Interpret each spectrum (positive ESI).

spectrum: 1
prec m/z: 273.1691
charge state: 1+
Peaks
mz 69.0341 abund 338 <C4H5O+>; mz 115.0389 abund 999 <C5H7O3+>; mz 154.8925 abund 51; mz 171.1007 abund 497 <C9H15O3+>; mz 194.8936 abund 51; mz 248.1606 abund 55
Annotation: Tentatively dibutyl oxolane-2,5-dicarboxylate, CCCCOC(=O)C1CCC(C(=O)OCCCC)O1 (C14H24O5, [M+H]+). RT = 66.4 min.
Ranked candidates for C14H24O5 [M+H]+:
dibutyl oxolane-2,5-dicarboxylate, CCCCOC(=O)C1CCC(C(=O)OCCCC)O1 (0.55)
bis(2-methylpropyl) oxolane-2,5-dicarboxylate, CC(C)COC(=O)C1CCC(C(=O)OCC(C)C)O1 (0.06)
none of these (0.39)

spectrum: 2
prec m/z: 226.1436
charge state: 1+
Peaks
mz 138.0910 abund 229 <C8H12NO+ (C4H8O2 lost)>; mz 147.0155 abund 49; mz 185.1278 abund 77; mz 208.1331 abund 302 <C12H18NO2+ (H2O lost)>; mz 226.1427 abund 999 <C12H20NO3+ precursor>
Annotation: Likely formula C12H19NO3 ([M+H]+, ion C12H20NO3+). RT = 65.9 min

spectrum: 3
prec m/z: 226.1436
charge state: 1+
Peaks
mz 74.8766 abund 51; mz 138.0909 abund 185 <C8H12NO+ (C4H8O2 lost)>; mz 155.8349 abund 58; mz 185.1275 abund 102; mz 208.1323 abund 264 <C12H18NO2+ (H2O lost)>; mz 226.1427 abund 999 <C12H20NO3+ precursor>
Annotation: Likely formula C12H19NO3 ([M+H]+, ion C12H20NO3+). RT = 66.2 min

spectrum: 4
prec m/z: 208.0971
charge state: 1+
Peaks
mz 84.9602 abund 34; mz 120.0806 abund 999 <C8H10N+ (C3H4O3 lost)>; mz 136.0757 abund 36; mz 162.0905 abund 101 <C10H12NO+ (CH2O2 lost)>; mz 166.0857 abund 258 <C9H12NO2+ (C2H2O lost)>
Annotation: Tentatively N-acetylphenylalanine, CC(=O)NC(Cc1ccccc1)C(=O)O (C11H13NO3, [M+H]+). Class: Carboxylic acids and derivatives. RT = 66.1 min.
Ranked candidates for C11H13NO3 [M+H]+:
N-acetylphenylalanine, CC(=O)NC(Cc1ccccc1)C(=O)O (0.61)
none of these (0.39)

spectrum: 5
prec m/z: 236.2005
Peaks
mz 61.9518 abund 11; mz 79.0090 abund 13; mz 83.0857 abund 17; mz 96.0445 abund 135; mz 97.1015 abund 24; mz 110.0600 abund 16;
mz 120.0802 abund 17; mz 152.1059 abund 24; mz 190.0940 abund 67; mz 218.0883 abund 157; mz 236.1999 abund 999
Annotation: Composition C15H26NO+; not identified further. A better scan would help confirm this. RT = 66.3 min

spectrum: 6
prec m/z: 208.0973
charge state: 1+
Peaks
mz 84.9598 abund 40; mz 120.0806 abund 999 <C8H10N+ (C3H4O3 lost)>; mz 136.0752 abund 36; mz 162.0911 abund 148 <C10H12NO+ (CH2O2 lost)>; mz 166.0857 abund 270 <C9H12NO2+ (C2H2O lost)>
Annotation: Tentatively N-acetylphenylalanine, CC(=O)NC(Cc1ccccc1)C(=O)O (C11H13NO3, [M+H]+). Class: Carboxylic acids and derivatives. RT = 66.0 min.
Ranked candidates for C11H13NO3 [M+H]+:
N-acetylphenylalanine, CC(=O)NC(Cc1ccccc1)C(=O)O (0.61)
none of these (0.39)

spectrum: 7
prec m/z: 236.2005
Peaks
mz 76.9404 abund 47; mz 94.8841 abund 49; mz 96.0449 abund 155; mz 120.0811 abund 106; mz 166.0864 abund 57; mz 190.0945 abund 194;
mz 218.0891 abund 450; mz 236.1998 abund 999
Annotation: Composition C15H26NO+; not identified further. A better scan would help confirm this. RT = 66.2 min

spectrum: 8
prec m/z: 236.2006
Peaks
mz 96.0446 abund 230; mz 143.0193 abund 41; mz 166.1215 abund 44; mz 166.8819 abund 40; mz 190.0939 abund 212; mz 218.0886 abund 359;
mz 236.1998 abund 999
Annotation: Composition C15H26NO+; not identified further. A better scan would help confirm this. RT = 66.2 min

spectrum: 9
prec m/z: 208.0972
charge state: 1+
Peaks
mz 84.9602 abund 49; mz 120.0806 abund 999 <C8H10N+ (C3H4O3 lost)>; mz 136.0753 abund 44 <C8H10NO+ (C3H4O2 lost)>; mz 162.0908 abund 135 <C10H12NO+ (CH2O2 lost)>; mz 166.0858 abund 303 <C9H12NO2+ (C2H2O lost)>
Annotation: Tentatively N-acetylphenylalanine, CC(=O)NC(Cc1ccccc1)C(=O)O (C11H13NO3, [M+H]+). Class: Carboxylic acids and derivatives. RT = 66.1 min.
Ranked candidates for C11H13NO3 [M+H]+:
N-acetylphenylalanine, CC(=O)NC(Cc1ccccc1)C(=O)O (0.61)
none of these (0.39)

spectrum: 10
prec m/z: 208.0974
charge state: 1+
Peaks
mz 84.9604 abund 45; mz 120.0806 abund 999 <C8H10N+ (C3H4O3 lost)>; mz 136.0758 abund 38; mz 162.0907 abund 140 <C10H12NO+ (CH2O2 lost)>; mz 166.0857 abund 291 <C9H12NO2+ (C2H2O lost)>; mz 190.1224 abund 34
Annotation: Tentatively N-acetylphenylalanine, CC(=O)NC(Cc1ccccc1)C(=O)O (C11H13NO3, [M+H]+). Class: Carboxylic acids and derivatives. RT = 66.1 min.
Ranked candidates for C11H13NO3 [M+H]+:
N-acetylphenylalanine, CC(=O)NC(Cc1ccccc1)C(=O)O (0.61)
none of these (0.39)

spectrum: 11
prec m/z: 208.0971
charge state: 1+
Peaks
mz 84.9601 abund 32; mz 120.0807 abund 999 <C8H10N+ (C3H4O3 lost)>; mz 136.0752 abund 34; mz 162.0908 abund 121 <C10H12NO+ (CH2O2 lost)>; mz 166.0857 abund 314 <C9H12NO2+ (C2H2O lost)>
Annotation: Tentatively N-acetylphenylalanine, CC(=O)NC(Cc1ccccc1)C(=O)O (C11H13NO3, [M+H]+). Class: Carboxylic acids and derivatives. RT = 65.9 min.
Ranked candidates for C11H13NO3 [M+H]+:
N-acetylphenylalanine, CC(=O)NC(Cc1ccccc1)C(=O)O (0.61)
none of these (0.39)

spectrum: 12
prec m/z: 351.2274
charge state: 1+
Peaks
mz 64.0073 abund 40; mz 231.1739 abund 100 <C16H23O+>; mz 259.1681 abund 999 <C17H23O2+ (C2H8N2O2 lost)>; mz 276.1953 abund 99 <C17H26NO2+ (C2H5NO2 lost)>; mz 277.1780 abund 203 <C17H25O3+ (C2H6N2O lost)>; mz 291.2687 abund 59
Annotation: Ion formula probably C19H31N2O4+. RT = 65.9 min

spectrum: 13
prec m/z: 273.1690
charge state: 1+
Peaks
mz 67.0841 abund 47; mz 69.0342 abund 380 <C4H5O+>; mz 69.0374 abund 79; mz 115.0389 abund 999 <C5H7O3+>; mz 171.1011 abund 566 <C9H15O3+>; mz 194.7718 abund 59;
mz 200.2448 abund 57; mz 273.1671 abund 70 <C14H25O5+ precursor>
Annotation: Tentatively dibutyl oxolane-2,5-dicarboxylate, CCCCOC(=O)C1CCC(C(=O)OCCCC)O1 (C14H24O5, [M+H]+). RT = 66.4 min.
Ranked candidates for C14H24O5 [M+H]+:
dibutyl oxolane-2,5-dicarboxylate, CCCCOC(=O)C1CCC(C(=O)OCCCC)O1 (0.54)
bis(2-methylpropyl) oxolane-2,5-dicarboxylate, CC(C)COC(=O)C1CCC(C(=O)OCC(C)C)O1 (0.06)
none of these (0.40)

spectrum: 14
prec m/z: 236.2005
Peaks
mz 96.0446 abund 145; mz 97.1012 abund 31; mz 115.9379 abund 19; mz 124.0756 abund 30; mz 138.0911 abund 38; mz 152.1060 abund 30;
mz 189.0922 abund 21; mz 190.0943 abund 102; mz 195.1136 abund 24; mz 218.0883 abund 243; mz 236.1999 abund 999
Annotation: Ion formula probably C15H26NO+. RT = 66.3 min

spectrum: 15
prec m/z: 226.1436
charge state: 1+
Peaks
mz 86.0968 abund 53 <C5H12N+>; mz 91.8781 abund 50; mz 117.9800 abund 54; mz 138.0906 abund 159 <C8H12NO+ (C4H8O2 lost)>; mz 185.1281 abund 117; mz 198.1450 abund 48;
mz 208.1322 abund 450 <C12H18NO2+ (H2O lost)>; mz 226.1429 abund 999 <C12H20NO3+ precursor>
Annotation: Likely formula C12H19NO3 ([M+H]+, ion C12H20NO3+). RT = 66.0 min

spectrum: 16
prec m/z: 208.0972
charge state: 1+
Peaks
mz 84.9603 abund 42; mz 120.0806 abund 999 <C8H10N+ (C3H4O3 lost)>; mz 136.0753 abund 45 <C8H10NO+ (C3H4O2 lost)>; mz 162.0907 abund 121 <C10H12NO+ (CH2O2 lost)>; mz 166.0857 abund 326 <C9H12NO2+ (C2H2O lost)>
Annotation: Tentatively N-acetylphenylalanine, CC(=O)NC(Cc1ccccc1)C(=O)O (C11H13NO3, [M+H]+). Class: Carboxylic acids and derivatives. RT = 66.2 min.
Ranked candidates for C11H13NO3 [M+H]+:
N-acetylphenylalanine, CC(=O)NC(Cc1ccccc1)C(=O)O (0.61)
none of these (0.39)

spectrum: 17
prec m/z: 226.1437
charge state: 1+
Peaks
mz 51.9361 abund 53; mz 56.9981 abund 51; mz 71.0498 abund 66 <C4H7O+>; mz 72.0026 abund 61; mz 100.9374 abund 60; mz 117.9793 abund 83;
mz 124.9440 abund 79; mz 138.0910 abund 188 <C8H12NO+ (C4H8O2 lost)>; mz 185.1278 abund 95; mz 208.1330 abund 320 <C12H18NO2+ (H2O lost)>; mz 226.1431 abund 999 <C12H20NO3+ precursor>
Annotation: Likely formula C12H19NO3 ([M+H]+, ion C12H20NO3+). A better scan would help confirm this. RT = 66.2 min

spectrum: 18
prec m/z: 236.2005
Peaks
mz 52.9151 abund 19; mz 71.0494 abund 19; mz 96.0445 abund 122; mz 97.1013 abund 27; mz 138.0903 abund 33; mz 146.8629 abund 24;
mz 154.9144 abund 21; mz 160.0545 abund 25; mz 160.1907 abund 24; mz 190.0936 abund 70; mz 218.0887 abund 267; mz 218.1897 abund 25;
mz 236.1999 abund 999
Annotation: Ion formula probably C15H26NO+. RT = 66.3 min

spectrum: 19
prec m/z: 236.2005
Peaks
mz 83.0860 abund 21 <C6H11+>; mz 91.8830 abund 16; mz 96.0446 abund 144 <C5H6NO+>; mz 97.1020 abund 15 <C7H13+>; mz 120.0807 abund 30 <C8H10N+>; mz 138.0909 abund 22 <C8H12NO+ (C7H14 lost)>;
mz 152.1063 abund 37 <C9H14NO+ (C6H12 lost)>; mz 190.0939 abund 53; mz 218.0888 abund 151; mz 236.2000 abund 999 <C15H26NO+ precursor>
Annotation: Composition C15H26NO+; not identified further. A better scan would help confirm this. RT = 66.3 min

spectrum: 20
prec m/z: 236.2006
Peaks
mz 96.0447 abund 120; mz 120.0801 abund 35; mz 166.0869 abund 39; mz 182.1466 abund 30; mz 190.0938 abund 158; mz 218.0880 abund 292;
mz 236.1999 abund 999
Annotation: Composition C15H26NO+; not identified further. A better scan would help confirm this. RT = 66.2 min

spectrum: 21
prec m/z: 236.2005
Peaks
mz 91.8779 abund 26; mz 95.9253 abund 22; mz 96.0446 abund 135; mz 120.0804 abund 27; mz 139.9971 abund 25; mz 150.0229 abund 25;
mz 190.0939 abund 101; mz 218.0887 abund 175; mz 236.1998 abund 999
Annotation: Composition C15H26NO+; not identified further. A better scan would help confirm this. RT = 66.3 min

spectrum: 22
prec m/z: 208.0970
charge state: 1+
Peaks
mz 84.9600 abund 33; mz 120.0806 abund 999 <C8H10N+ (C3H4O3 lost)>; mz 136.0754 abund 37; mz 162.0910 abund 148 <C10H12NO+ (CH2O2 lost)>; mz 166.0857 abund 297 <C9H12NO2+ (C2H2O lost)>
Annotation: Tentatively N-acetylphenylalanine, CC(=O)NC(Cc1ccccc1)C(=O)O (C11H13NO3, [M+H]+). Class: Carboxylic acids and derivatives. RT = 66.3 min.
Ranked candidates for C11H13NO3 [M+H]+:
N-acetylphenylalanine, CC(=O)NC(Cc1ccccc1)C(=O)O (0.61)
none of these (0.39)

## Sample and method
Species: Streptomyces coelicolor
Mass spectrometer: Diones UltiMate 3000
Study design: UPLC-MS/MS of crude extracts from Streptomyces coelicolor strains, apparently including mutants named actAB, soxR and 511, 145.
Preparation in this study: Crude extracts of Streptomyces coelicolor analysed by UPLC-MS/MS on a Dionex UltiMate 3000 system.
Title: Streptomyces data August 2019
